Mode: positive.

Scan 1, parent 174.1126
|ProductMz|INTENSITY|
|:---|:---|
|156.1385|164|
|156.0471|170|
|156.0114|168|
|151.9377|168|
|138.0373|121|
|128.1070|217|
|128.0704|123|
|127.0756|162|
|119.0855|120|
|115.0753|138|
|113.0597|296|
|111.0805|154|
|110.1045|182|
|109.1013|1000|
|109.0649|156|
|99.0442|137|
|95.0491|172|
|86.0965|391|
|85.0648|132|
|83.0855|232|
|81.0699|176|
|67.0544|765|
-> Ion formula C8H16NO3+; adduct and structure open. It comes off at 52 s.
Assigned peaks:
128.1070: C7H14NO+ (CH2O2 lost)
128.0704: C6H10NO2+ (C2H6O lost)
127.0756: C7H11O2+ (CH5NO lost)
115.0753: C6H11O2+ (C2H5NO lost)
113.0597: C6H9O2+ (C2H7NO lost)
111.0805: C7H11O+ (CH5NO2 lost)
109.0649: C7H9O+ (CH7NO2 lost)
99.0442: C5H7O2+ (C3H9NO lost)
95.0491: C6H7O+ (C2H9NO2 lost)
86.0965: C5H12N+ (C3H4O3 lost)
85.0648: C5H9O+ (C3H7NO2 lost)
83.0855: C6H11+ (C2H5NO3 lost)
81.0699: C6H9+ (C2H7NO3 lost)
67.0544: C5H7+

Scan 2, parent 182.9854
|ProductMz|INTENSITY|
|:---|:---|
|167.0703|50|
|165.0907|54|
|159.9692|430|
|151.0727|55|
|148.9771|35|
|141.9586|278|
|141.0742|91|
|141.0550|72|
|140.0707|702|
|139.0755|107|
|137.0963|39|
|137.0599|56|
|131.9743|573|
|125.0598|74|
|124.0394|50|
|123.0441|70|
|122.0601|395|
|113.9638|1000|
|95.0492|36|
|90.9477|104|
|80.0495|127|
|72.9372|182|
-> Likely iron adduct ion: FeC5H7N2O2+. A better scan would help confirm this. It comes off at 62 s.

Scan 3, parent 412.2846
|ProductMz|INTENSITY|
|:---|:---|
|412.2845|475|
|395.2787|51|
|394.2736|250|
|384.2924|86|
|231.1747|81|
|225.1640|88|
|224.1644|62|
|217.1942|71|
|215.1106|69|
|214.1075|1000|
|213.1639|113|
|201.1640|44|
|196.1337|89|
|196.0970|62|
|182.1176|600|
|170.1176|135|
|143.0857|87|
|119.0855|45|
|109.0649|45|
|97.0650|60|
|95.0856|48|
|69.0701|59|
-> Ion formula C26H38NO3+; adduct and structure open. Likely class: Prenol lipids. It comes off at 53 s.
Assigned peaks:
412.2845: C26H38NO3+ (precursor)
394.2736: C26H36NO2+ (H2O lost)
231.1747: C16H23O+
225.1640: C17H21+
224.1644: C13H22NO2+
213.1639: C16H21+
201.1640: C15H21+
196.1337: C11H18NO2+
196.0970: C10H14NO3+
182.1176: C10H16NO2+
170.1176: C9H16NO2+
143.0857: C11H11+
119.0855: C9H11+
109.0649: C7H9O+
97.0650: C6H9O+
95.0856: C7H11+
69.0701: C5H9+

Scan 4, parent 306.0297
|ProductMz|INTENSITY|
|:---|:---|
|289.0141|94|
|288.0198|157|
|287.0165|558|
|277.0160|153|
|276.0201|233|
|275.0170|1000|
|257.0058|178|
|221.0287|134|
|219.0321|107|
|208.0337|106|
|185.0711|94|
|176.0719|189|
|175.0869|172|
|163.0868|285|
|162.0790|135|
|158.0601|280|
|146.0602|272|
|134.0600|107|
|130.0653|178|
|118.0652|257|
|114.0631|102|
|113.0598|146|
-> Fragments with one fitting formula: 130.0653 C9H8N+, 118.0652 C8H8N+, 113.0598 C6H9O2+. Formula: undetermined. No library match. It comes off at 65 s.

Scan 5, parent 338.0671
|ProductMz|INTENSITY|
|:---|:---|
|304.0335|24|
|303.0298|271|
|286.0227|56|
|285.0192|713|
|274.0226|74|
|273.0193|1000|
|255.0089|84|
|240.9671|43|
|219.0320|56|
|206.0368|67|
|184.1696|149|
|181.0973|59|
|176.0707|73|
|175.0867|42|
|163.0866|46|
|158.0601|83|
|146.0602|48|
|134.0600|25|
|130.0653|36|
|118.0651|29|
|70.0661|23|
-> C12H18Cl2N3O4+; most likely C12H14Cl2N2O4 as [M+NH4]+. No structure assigned. Likely class: Benzene and substituted derivatives. It comes off at 63 s.
Ranked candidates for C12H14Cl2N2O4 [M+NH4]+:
NC(=O)c1ccc(C(O)C(CO)NC(=O)C(Cl)Cl)cc1: 0.18
O=CNc1ccc(C(O)C(CO)NC(=O)C(Cl)Cl)cc1 (in silico): 0.12
not listed: 0.70
Assigned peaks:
303.0298: C12H13Cl2N2O3+ (H2O + NH3 lost)
285.0192: C12H11Cl2N2O2+ (2 H2O + NH3 lost)
273.0193: C11H11Cl2N2O2+ (CH7NO2 lost)
255.0089: C11H9Cl2N2O+ (CH9NO3 lost)
219.0320: C11H8ClN2O+
206.0368: C11H9ClNO+
181.0973: C9H13N2O2+
176.0707: C10H10NO2+
175.0867: C10H11N2O+
163.0866: C9H11N2O+
158.0601: C10H8NO+
146.0602: C9H8NO+

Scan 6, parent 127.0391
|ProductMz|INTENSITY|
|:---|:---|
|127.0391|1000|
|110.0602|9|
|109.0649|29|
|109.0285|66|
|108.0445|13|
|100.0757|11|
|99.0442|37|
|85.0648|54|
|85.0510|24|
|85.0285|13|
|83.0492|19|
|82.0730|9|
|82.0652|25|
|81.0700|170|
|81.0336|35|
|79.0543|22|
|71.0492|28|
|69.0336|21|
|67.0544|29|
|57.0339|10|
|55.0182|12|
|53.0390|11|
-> Ion formula C6H7O3+; adduct and structure open. It comes off at 51 s.

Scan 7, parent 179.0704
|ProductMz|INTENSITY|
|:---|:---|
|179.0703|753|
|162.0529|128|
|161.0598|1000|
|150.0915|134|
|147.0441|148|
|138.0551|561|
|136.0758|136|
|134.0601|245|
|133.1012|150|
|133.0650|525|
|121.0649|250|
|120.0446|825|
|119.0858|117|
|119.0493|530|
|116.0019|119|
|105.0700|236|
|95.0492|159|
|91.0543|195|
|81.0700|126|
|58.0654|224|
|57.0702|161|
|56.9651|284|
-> C10H11O3+; most likely C10H10O3 as [M+H]+. No structure assigned. It comes off at 54 s.
Assigned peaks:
179.0703: C10H11O3+ (precursor)
161.0598: C10H9O2+ (H2O lost)
147.0441: C9H7O2+ (CH4O lost)
133.0650: C9H9O+ (CH2O2 lost)
121.0649: C8H9O+ (C2H2O2 lost)
119.0493: C8H7O+ (C2H4O2 lost)
105.0700: C8H9+ (C2H2O3 lost)
95.0492: C6H7O+ (C4H4O2 lost)
91.0543: C7H7+ (C3H4O3 lost)
81.0700: C6H9+ (C4H2O3 lost)

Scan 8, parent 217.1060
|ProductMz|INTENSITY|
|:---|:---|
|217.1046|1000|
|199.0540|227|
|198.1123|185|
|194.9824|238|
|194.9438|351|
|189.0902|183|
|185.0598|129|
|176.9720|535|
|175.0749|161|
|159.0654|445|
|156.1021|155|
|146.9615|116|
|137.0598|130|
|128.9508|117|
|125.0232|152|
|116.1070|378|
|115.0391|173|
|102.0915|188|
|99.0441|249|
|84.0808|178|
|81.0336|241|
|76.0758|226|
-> Fragments with one fitting formula: 159.0654 C7H11O4+, 156.1021 C8H14NO2+, 115.0391 C5H7O3+, 99.0441 C5H7O2+, 84.0808 C5H10N+, 81.0336 C5H5O+, 76.0758 C3H10NO+. Formula: undetermined. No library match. It comes off at 62 s.

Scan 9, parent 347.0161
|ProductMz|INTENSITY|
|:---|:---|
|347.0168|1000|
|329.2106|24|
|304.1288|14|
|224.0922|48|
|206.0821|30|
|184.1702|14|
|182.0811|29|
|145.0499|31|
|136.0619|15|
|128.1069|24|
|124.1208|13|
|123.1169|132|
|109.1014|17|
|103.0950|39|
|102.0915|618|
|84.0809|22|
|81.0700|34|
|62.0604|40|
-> Fragments with one fitting formula: 145.0499 C6H9O4+, 102.0915 C5H12NO+, 81.0700 C6H9+, 62.0604 C2H8NO+. Formula: undetermined. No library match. It comes off at 64 s.

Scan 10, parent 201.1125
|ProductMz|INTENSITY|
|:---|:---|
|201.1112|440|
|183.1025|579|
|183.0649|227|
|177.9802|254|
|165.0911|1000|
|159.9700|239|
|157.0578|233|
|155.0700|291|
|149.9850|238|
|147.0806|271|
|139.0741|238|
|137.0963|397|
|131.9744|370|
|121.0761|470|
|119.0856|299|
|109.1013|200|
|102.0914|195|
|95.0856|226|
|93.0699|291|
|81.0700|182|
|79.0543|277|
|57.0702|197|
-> C10H17O4+; most likely C10H16O4 as [M+H]+. No structure assigned. It comes off at 55 s.
Assigned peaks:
201.1112: C10H17O4+ (precursor)
183.1025: C10H15O3+ (H2O lost)
165.0911: C10H13O2+ (2 H2O lost)
155.0700: C8H11O3+ (C2H6O lost)
147.0806: C10H11O+ (3 H2O lost)
137.0963: C9H13O+ (CH2O2 + H2O lost)
119.0856: C9H11+ (CH6O4 lost)
109.1013: C8H13+ (C2H4O4 lost)
95.0856: C7H11+
93.0699: C7H9+
81.0700: C6H9+
79.0543: C6H7+
57.0702: C4H9+

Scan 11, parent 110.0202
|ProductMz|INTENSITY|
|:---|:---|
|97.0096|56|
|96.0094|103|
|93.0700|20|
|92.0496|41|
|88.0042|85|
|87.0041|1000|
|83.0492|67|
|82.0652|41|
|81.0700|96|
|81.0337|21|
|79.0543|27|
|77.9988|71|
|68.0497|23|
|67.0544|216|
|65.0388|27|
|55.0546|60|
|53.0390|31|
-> Formula: undetermined. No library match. It comes off at 54 s.

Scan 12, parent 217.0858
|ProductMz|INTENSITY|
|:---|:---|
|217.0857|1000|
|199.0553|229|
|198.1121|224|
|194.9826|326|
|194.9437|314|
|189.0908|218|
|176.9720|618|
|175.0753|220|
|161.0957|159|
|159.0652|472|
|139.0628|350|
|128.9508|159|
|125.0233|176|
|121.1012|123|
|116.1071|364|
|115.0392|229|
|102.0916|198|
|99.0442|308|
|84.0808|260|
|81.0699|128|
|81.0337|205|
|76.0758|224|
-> Losses from the precursor: CO to 189.0908, C2H2O to 175.0753. Fragments with one fitting formula: 125.0233 C6H5O3+, 102.0916 C5H12NO+, 99.0442 C5H7O2+, 84.0808 C5H10N+, 81.0699 C6H9+, 81.0337 C5H5O+, 76.0758 C3H10NO+. Formula: undetermined. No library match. It comes off at 64 s.

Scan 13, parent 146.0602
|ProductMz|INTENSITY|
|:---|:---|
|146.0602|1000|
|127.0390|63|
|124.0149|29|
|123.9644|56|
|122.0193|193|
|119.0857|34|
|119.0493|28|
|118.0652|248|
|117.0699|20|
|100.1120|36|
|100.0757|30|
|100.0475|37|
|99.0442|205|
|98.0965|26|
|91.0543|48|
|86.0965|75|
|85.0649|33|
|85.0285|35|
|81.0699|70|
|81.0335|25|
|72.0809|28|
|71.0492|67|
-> Ion formula probably C9H8NO+. Possibly formed in the source. It comes off at 50 s.

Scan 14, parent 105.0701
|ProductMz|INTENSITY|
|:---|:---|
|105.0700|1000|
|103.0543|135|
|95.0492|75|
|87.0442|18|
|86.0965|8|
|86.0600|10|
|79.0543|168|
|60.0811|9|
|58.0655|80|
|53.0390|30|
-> Ion formula C8H9+; adduct and structure open. It comes off at 51 s.

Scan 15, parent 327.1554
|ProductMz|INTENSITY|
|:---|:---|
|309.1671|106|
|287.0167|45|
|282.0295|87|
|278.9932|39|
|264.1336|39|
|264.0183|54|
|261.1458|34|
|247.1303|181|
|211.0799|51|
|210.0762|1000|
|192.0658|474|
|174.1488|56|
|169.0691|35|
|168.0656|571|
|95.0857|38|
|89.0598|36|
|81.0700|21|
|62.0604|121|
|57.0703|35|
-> Ion formula probably C15H23N2O6+. It comes off at 49 s.
Assigned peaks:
210.0762: C10H12NO4+
192.0658: C10H10NO3+
174.1488: C9H20NO2+
168.0656: C8H10NO3+
62.0604: C2H8NO+

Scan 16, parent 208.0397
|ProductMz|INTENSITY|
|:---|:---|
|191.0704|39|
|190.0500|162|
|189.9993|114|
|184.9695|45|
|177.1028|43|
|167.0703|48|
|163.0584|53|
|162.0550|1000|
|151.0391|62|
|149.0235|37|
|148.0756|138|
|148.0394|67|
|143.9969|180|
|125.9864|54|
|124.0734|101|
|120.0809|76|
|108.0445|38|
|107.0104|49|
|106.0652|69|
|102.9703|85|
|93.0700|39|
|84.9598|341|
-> Formula: undetermined. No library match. It comes off at 56 s.

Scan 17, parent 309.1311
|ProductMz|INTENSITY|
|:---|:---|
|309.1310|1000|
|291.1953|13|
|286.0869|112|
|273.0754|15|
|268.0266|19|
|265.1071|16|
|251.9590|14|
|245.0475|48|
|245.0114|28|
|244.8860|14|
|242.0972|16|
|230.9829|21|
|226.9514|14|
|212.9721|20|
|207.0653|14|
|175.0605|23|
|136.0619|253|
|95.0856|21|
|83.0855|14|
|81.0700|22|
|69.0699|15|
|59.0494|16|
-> Ion formula probably C14H22NaO6+. Another ion of the same compound would help confirm this. It comes off at 58 s.

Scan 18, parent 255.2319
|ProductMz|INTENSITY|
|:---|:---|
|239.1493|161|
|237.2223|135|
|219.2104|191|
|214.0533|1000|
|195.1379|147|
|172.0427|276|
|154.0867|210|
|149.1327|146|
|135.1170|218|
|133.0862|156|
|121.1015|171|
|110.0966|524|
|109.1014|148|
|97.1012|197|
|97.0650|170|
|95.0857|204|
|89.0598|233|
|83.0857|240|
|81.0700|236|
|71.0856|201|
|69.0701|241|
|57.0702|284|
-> Ion formula C16H31O2+; adduct and structure open. It comes off at 52 s.
Assigned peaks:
237.2223: C16H29O+ (H2O lost)
219.2104: C16H27+ (2 H2O lost)
135.1170: C10H15+
109.1014: C8H13+
97.1012: C7H13+
97.0650: C6H9O+
95.0857: C7H11+
83.0857: C6H11+
81.0700: C6H9+
71.0856: C5H11+
69.0701: C5H9+
57.0702: C4H9+

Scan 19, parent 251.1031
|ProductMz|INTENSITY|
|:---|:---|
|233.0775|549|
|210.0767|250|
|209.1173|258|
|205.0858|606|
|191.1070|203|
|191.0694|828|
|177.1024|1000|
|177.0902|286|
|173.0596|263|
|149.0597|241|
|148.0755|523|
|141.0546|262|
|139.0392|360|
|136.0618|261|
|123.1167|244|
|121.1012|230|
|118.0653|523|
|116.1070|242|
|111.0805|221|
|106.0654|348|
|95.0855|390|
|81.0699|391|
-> Ion formula probably C12H15N2O4+. A better scan would help confirm this. It comes off at 51 s.
Assigned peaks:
210.0767: C10H12NO4+ (C2H3N lost)
177.1024: C10H13N2O+ (C2H2O3 lost)
177.0902: C11H13O2+ (CH2N2O2 lost)
173.0596: C11H9O2+ (CH6N2O2 lost)
149.0597: C9H9O2+
148.0755: C9H10NO+
141.0546: C7H9O3+
139.0392: C7H7O3+
118.0653: C8H8N+
111.0805: C7H11O+
106.0654: C7H8N+
95.0855: C7H11+
81.0699: C6H9+

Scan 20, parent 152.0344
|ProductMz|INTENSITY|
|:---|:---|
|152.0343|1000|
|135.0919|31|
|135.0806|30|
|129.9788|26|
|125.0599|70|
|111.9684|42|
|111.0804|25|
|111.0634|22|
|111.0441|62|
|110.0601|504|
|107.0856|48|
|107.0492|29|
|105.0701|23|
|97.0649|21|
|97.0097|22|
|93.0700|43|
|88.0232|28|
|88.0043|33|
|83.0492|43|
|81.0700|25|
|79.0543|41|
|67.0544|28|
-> Formula: undetermined. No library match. It comes off at 60 s.

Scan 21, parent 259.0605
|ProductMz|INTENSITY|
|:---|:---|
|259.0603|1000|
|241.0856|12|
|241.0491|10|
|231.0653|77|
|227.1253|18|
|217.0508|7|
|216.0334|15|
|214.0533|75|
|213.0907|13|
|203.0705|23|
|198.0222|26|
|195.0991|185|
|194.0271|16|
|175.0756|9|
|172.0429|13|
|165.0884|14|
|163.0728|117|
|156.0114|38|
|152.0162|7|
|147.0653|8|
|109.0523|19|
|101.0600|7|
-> Ion formula C14H11O5+; adduct and structure open. A better scan would help confirm this. It comes off at 58 s.

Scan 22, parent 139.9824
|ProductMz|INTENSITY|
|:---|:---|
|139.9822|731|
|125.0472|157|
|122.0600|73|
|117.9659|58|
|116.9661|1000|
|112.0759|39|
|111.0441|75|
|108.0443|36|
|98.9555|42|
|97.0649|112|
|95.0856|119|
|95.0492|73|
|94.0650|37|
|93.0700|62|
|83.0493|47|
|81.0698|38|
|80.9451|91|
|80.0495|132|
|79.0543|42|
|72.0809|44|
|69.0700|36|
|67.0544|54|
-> Formula: undetermined. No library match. It comes off at 63 s.

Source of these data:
Organism: Alternaria
Acquired on: Q Exactive
Method: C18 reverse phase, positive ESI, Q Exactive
Material: fungal culture extract
Time: 3 weeks
Extract: ethyl acetate
Project: Chemical and Genetic Fungal Diversity
